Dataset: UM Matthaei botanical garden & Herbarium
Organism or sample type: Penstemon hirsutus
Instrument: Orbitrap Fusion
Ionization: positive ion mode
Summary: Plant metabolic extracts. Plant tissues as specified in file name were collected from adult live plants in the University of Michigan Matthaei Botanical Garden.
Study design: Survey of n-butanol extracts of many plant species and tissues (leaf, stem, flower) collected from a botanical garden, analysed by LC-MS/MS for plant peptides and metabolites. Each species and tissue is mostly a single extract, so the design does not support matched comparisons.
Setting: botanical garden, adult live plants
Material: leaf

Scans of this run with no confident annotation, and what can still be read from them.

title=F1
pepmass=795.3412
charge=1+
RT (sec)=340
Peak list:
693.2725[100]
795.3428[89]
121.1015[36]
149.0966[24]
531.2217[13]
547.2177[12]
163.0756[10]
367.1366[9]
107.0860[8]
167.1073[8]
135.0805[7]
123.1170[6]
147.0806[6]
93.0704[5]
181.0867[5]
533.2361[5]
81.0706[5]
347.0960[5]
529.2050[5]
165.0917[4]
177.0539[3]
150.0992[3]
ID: Low-mass fragments fit 123.1170 C9H15+, 107.0860 C8H11+, 93.0704 C7H9+.

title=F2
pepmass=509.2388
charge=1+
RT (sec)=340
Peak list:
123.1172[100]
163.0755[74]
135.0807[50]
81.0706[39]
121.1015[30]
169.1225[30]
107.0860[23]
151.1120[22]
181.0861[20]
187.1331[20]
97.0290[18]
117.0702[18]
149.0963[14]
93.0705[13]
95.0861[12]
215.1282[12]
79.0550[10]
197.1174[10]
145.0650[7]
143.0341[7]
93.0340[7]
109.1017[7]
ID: C26H37O10+; most likely C26H36O10 as [M+H]+. No structure assigned.
Fragment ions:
  215.1282 C11H19O4+
  197.1174 C11H17O3+
  187.1331 C10H19O3+
  181.0861 C10H13O3+
  169.1225 C10H17O2+
  151.1120 C10H15O+
  145.0650 C10H9O+
  143.0341 C6H7O4+
  123.1172 C9H15+
  117.0702 C9H9+
  109.1017 C8H13+
  107.0860 C8H11+
  97.0290 C5H5O2+
  95.0861 C7H11+
  93.0705 C7H9+
  93.0340 C6H5O+
  81.0706 C6H9+
  79.0550 C6H7+

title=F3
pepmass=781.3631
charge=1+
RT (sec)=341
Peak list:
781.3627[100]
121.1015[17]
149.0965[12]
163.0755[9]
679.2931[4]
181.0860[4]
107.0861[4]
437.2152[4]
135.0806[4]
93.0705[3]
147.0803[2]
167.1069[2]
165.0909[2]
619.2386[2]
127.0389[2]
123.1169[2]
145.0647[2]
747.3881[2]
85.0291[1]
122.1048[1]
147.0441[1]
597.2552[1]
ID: Low-mass fragments fit 123.1169 C9H15+, 107.0861 C8H11+, 93.0705 C7H9+, 85.0291 C4H5O2+.

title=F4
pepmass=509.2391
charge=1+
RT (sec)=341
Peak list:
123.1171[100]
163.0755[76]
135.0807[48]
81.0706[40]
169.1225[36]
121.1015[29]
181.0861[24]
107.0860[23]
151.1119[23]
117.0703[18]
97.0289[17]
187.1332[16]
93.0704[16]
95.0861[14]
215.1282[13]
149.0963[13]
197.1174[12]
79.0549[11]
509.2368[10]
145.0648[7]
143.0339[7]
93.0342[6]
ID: C26H37O10+; most likely C26H36O10 as [M+H]+. No structure assigned.
Fragment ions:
  509.2368 C26H37O10+ (precursor)
  215.1282 C11H19O4+
  197.1174 C11H17O3+
  187.1332 C10H19O3+
  181.0861 C10H13O3+
  169.1225 C10H17O2+
  151.1119 C10H15O+
  145.0648 C10H9O+
  143.0339 C6H7O4+
  123.1171 C9H15+
  117.0703 C9H9+
  107.0860 C8H11+
  97.0289 C5H5O2+
  95.0861 C7H11+
  93.0704 C7H9+
  93.0342 C6H5O+
  81.0706 C6H9+
  79.0549 C6H7+

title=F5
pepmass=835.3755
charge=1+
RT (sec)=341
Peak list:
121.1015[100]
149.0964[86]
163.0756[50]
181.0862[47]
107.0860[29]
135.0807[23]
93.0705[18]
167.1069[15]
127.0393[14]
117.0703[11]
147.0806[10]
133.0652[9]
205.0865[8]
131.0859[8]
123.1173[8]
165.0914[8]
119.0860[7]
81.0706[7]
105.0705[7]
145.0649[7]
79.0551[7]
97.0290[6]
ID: Low-mass fragments fit 131.0859 C10H11+, 127.0393 C6H7O3+, 123.1173 C9H15+, 119.0860 C9H11+, 117.0703 C9H9+, 107.0860 C8H11+, 105.0705 C8H9+, 97.0290 C5H5O2+, 93.0705 C7H9+, 81.0706 C6H9+, 79.0551 C6H7+.

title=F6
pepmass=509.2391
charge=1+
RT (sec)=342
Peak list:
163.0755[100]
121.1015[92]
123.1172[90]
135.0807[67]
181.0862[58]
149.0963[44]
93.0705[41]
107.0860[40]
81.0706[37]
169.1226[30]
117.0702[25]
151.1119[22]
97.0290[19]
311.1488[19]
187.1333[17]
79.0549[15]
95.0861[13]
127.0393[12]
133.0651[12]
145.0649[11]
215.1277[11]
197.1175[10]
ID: C26H37O10+; most likely C26H36O10 as [M+H]+. No structure assigned.
Fragment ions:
  311.1488 C16H23O6+ loss of C10H14O4
  215.1277 C11H19O4+
  197.1175 C11H17O3+
  187.1333 C10H19O3+
  181.0862 C10H13O3+
  169.1226 C10H17O2+
  151.1119 C10H15O+
  145.0649 C10H9O+
  133.0651 C9H9O+
  127.0393 C6H7O3+
  123.1172 C9H15+
  117.0702 C9H9+
  107.0860 C8H11+
  97.0290 C5H5O2+
  95.0861 C7H11+
  93.0705 C7H9+
  81.0706 C6H9+
  79.0549 C6H7+

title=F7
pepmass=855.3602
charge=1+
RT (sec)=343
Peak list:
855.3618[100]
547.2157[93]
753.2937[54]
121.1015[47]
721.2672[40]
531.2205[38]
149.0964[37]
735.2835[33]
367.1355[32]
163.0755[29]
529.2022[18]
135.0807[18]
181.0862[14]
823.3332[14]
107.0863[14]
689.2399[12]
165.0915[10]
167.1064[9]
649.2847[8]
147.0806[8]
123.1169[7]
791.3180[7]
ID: Neutral losses: CH4O to 823.3332. Low-mass fragments fit 123.1169 C9H15+, 107.0863 C8H11+.

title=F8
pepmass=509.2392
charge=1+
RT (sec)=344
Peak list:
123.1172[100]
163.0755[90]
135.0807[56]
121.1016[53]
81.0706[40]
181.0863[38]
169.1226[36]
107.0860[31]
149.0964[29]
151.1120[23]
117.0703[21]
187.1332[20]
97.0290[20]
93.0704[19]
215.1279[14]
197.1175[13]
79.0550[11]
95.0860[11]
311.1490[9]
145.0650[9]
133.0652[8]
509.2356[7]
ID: C26H37O10+; most likely C26H36O10 as [M+H]+. No structure assigned.
Fragment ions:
  509.2356 C26H37O10+ (precursor)
  311.1490 C16H23O6+ loss of C10H14O4
  215.1279 C11H19O4+
  197.1175 C11H17O3+
  187.1332 C10H19O3+
  181.0863 C10H13O3+
  169.1226 C10H17O2+
  151.1120 C10H15O+
  145.0650 C10H9O+
  133.0652 C9H9O+
  123.1172 C9H15+
  117.0703 C9H9+
  107.0860 C8H11+
  97.0290 C5H5O2+
  95.0860 C7H11+
  93.0704 C7H9+
  81.0706 C6H9+
  79.0550 C6H7+

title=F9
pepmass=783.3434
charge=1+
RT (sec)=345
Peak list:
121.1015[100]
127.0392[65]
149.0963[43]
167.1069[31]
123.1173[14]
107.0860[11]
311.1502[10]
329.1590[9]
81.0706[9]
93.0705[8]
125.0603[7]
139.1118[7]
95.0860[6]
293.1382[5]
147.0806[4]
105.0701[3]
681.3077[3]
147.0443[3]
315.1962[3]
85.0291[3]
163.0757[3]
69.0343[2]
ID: Tentative composition C38H55O17+.
Fragment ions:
  329.1590 C16H25O7+
  311.1502 C16H23O6+
  293.1382 C16H21O5+
  139.1118 C9H15O+
  127.0392 C6H7O3+
  125.0603 C7H9O2+
  123.1173 C9H15+
  107.0860 C8H11+
  95.0860 C7H11+
  93.0705 C7H9+
  81.0706 C6H9+

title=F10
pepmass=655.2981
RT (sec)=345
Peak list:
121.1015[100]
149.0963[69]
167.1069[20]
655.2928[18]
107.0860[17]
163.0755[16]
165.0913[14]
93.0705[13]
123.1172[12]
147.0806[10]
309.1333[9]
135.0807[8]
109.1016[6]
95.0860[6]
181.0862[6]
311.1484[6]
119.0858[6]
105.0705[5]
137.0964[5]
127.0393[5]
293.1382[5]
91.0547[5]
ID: C32H47O14+; most likely C32H46O14 as [M+H]+. No structure assigned.
Fragment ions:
  655.2928 C32H47O14+ (precursor)
  311.1484 C16H23O6+
  309.1333 C16H21O6+
  293.1382 C16H21O5+
  181.0862 C10H13O3+
  137.0964 C9H13O+
  127.0393 C6H7O3+
  123.1172 C9H15+
  119.0858 C9H11+
  109.1016 C8H13+
  107.0860 C8H11+
  105.0705 C8H9+
  95.0860 C7H11+
  93.0705 C7H9+
  91.0547 C7H7+

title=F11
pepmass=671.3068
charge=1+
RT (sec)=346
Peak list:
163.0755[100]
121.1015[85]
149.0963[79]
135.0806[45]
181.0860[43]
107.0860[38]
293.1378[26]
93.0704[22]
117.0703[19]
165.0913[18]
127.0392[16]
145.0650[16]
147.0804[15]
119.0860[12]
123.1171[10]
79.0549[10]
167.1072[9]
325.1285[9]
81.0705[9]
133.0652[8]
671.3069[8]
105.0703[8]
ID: Tentative composition C36H47O12+.
Fragment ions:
  671.3069 C36H47O12+ (precursor)
  325.1285 C16H21O7+
  293.1378 C16H21O5+
  181.0860 C10H13O3+
  145.0650 C10H9O+
  133.0652 C9H9O+
  127.0392 C6H7O3+
  123.1171 C9H15+
  119.0860 C9H11+
  117.0703 C9H9+
  107.0860 C8H11+
  105.0703 C8H9+
  93.0704 C7H9+
  81.0705 C6H9+
  79.0549 C6H7+

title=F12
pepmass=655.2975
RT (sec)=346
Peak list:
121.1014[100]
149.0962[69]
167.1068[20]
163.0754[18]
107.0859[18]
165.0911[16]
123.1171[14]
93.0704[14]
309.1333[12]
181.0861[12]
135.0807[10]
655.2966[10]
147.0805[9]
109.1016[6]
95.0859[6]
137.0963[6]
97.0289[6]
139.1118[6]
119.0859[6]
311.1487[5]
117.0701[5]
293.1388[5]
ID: C32H47O14+; most likely C32H46O14 as [M+H]+. No structure assigned.
Fragment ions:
  655.2966 C32H47O14+ (precursor)
  311.1487 C16H23O6+
  309.1333 C16H21O6+
  293.1388 C16H21O5+
  181.0861 C10H13O3+
  139.1118 C9H15O+
  137.0963 C9H13O+
  123.1171 C9H15+
  119.0859 C9H11+
  117.0701 C9H9+
  109.1016 C8H13+
  107.0859 C8H11+
  97.0289 C5H5O2+
  95.0859 C7H11+
  93.0704 C7H9+

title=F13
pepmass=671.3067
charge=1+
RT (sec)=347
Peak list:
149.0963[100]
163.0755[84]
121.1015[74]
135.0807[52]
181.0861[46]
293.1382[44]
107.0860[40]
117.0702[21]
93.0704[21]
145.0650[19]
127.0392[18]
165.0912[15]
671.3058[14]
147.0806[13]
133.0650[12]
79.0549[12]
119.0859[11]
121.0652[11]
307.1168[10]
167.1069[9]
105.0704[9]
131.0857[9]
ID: Tentative composition C36H47O12+.
Fragment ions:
  671.3058 C36H47O12+ (precursor)
  307.1168 C16H19O6+
  293.1382 C16H21O5+
  181.0861 C10H13O3+
  145.0650 C10H9O+
  133.0650 C9H9O+
  131.0857 C10H11+
  127.0392 C6H7O3+
  121.0652 C8H9O+
  119.0859 C9H11+
  117.0702 C9H9+
  107.0860 C8H11+
  105.0704 C8H9+
  93.0704 C7H9+
  79.0549 C6H7+

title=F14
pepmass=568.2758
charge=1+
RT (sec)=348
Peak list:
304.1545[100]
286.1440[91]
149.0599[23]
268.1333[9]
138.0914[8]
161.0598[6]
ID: Formula candidates: C28H42NO11+ (score 0.84, explains 97%). Top candidate: [M+NH4]+ of C28H38O11. Assuming C28H42NO11+: main product ions: 304.1545 C17H22NO4+, 286.1440 C17H20NO3+, 268.1333 C17H18NO2+, 161.0598 C10H9O2+, 149.0599 C9H9O2+.

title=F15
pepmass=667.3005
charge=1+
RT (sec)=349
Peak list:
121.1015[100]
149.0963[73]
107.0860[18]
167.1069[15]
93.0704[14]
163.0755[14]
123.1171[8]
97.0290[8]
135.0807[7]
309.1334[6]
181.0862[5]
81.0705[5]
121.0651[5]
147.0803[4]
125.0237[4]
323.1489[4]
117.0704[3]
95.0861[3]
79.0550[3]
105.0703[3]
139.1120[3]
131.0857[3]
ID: Low-mass fragments fit 123.1171 C9H15+, 107.0860 C8H11+, 97.0290 C5H5O2+, 93.0704 C7H9+, 81.0705 C6H9+. Formula candidates: C26H51O19+ (score 0.37, explains 100%).
